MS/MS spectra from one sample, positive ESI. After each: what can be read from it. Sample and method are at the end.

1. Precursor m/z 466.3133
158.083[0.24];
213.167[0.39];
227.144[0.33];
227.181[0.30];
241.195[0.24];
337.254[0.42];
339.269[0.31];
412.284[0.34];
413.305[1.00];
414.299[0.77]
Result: Ion formula C26H44NO6+; adduct and structure open. Class: Steroids and steroid derivatives. (p = 0.99). Observed at 5.2 min.
Annotated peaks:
- 412.284: C26H38NO3+
- 339.269: C24H35O+
- 337.254: C24H33O+
- 241.195: C18H25+
- 227.144: C16H19O+

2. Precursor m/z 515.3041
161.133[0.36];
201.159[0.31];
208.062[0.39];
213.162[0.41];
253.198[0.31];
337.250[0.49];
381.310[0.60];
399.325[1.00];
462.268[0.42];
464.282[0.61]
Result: Likely 5b-Cyprinol sulfate, CC(CCCC(CO)COS(=O)(=O)O)C1CCC2C3C(O)CC4CC(O)CCC4(C)C3CC(O)C12C or a close isomer (C27H48O8S, [M+H-H2O]+). Class: Steroids and steroid derivatives. (p = 0.72). Observed at 4.9 min.
Annotated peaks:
- 399.325: C24H47O2S+
- 337.250: C24H33O+
- 253.198: C16H29S+
- 213.162: C16H21+
- 161.133: C12H17+

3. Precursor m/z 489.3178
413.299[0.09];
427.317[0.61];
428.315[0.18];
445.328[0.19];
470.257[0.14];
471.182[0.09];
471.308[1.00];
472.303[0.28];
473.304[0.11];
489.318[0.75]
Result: C27H46NaO6+; most likely C27H46O6 as [M+Na]+. No structure assigned. Class: Steroids and steroid derivatives. (p = 0.93). Observed at 5.3 min.
Structure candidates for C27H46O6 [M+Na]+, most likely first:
- CC(CCC(O)C(C)C(=O)O)C1CCC2C3C(O)CC4CC(O)CCC4(C)C3CC(O)C12C 0.07
- CC(CCCC(C)(O)C(=O)O)C1CCC2C3C(O)CC4CC(O)CCC4(C)C3CC(O)C12C 0.05
- none of these 0.88
Annotated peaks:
- 489.318: C27H46NaO6+ (precursor)
- 471.308: C27H44NaO5+
- 445.328: C26H46NaO4+
- 427.317: C26H44NaO3+
- 413.299: C25H42NaO3+

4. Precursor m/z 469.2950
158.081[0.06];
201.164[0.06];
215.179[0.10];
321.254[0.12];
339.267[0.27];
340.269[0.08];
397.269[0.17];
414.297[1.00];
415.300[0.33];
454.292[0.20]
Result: Tentative composition C27H42NaO5+. This ion alone may not settle the call. Some main peaks are unassigned, so the spectrum may be mixed. Observed at 5.1 min.

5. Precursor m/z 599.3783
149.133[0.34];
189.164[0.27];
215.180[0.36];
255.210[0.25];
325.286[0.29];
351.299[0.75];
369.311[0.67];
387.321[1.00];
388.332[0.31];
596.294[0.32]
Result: C32H55O10+; most likely C32H54O10 as [M+H]+. No structure assigned. Class: Steroids and steroid derivatives. (p = 0.78). Observed at 4.9 min.
Annotated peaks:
- 387.321: C26H43O2+
- 369.311: C26H41O+
- 325.286: C24H37+
- 255.210: C19H27+
- 215.180: C16H23+
- 189.164: C14H21+
- 149.133: C11H17+

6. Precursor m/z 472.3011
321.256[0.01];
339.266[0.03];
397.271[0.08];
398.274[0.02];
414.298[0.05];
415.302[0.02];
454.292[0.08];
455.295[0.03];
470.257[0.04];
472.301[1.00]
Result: Tentatively glycodeoxycholic acid, CC(CCC(=O)NCC(=O)O)C1CCC2C3CCC4CC(O)CCC4(C)C3CC(O)C12C (C26H43NO5, [M+Na]+). Class: Steroids and steroid derivatives. (p = 0.62). Observed at 5.1 min.
Structure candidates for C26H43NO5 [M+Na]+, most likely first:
- glycodeoxycholic acid, CC(CCC(=O)NCC(=O)O)C1CCC2C3CCC4CC(O)CCC4(C)C3CC(O)C12C 0.62
- CC(CCC(=O)NCC(=O)O)C1CCC2C3C(O)CC4CCCCC4(C)C3CC(O)C12C (in silico) 0.03
- none of these 0.35
Annotated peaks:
- 472.301: C26H43NNaO5+ (precursor)
- 454.292: C26H41NNaO4+
- 397.271: C24H38NaO3+

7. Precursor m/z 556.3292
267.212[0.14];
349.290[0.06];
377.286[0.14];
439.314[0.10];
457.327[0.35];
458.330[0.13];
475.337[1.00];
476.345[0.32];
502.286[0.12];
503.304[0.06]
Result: Tentatively CC(CCC(O)C(C)C(=O)NCCS(=O)(=O)O)C1CCC2C3C(O)CC4CC(O)CCC4(C)C3CC(O)C12C or a related isomer (C29H51NO8S, [M+H-H2O]+). Class: Steroids and steroid derivatives. This scan alone may not settle the call. (p = 0.64). Observed at 4.9 min.
Annotated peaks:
- 503.304: C26H47O7S+
- 502.286: C25H44NO7S+
- 475.337: C29H47O5+
- 457.327: C29H45O4+

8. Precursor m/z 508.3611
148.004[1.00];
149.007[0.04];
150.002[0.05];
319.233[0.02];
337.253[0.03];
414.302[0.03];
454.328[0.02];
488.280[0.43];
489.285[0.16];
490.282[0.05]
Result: Tentative composition C29H50NO6+. This scan alone may not settle the call. (p = 0.80). Observed at 5.3 min.
Annotated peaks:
- 150.002: C3H4NO6+

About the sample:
Source given for the study: animalia
Mass spectrometer: maXis
Preparation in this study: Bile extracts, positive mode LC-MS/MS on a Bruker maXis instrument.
Method: positive mode LC-MS/MS, maXis
Material: bile
Study: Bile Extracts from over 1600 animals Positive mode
Keywords: Bile Acids, Animals, Bile Salts
